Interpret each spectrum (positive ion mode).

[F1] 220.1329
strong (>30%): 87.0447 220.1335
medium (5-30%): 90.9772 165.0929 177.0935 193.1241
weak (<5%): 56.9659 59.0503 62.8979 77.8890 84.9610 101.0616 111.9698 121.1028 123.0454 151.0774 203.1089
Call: Precursor loses HCN to 193.1241. Small ions: 121.1028 C9H13+, 101.0616 C5H9O2+, 87.0447 C4H7O2+, 59.0503 C3H7O+. RT = 210 s

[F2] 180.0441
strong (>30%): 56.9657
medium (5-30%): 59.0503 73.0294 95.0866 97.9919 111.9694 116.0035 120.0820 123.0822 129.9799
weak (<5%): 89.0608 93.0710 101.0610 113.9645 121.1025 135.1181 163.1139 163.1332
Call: Likely calcium adduct ion: CaC6H10N3O+. Confidence 0.62. RT = 211 s

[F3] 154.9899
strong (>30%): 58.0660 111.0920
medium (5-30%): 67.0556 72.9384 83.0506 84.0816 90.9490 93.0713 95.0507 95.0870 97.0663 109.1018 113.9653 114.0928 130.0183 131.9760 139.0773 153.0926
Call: Not annotated. RT = 211 s

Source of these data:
Organism listed for the study: Law enforcement seizures, Powder
Preparation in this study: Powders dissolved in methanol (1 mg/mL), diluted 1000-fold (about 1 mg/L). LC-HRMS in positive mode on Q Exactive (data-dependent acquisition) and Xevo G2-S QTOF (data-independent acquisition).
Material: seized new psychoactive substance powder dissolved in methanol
Extract: methanol
Dataset: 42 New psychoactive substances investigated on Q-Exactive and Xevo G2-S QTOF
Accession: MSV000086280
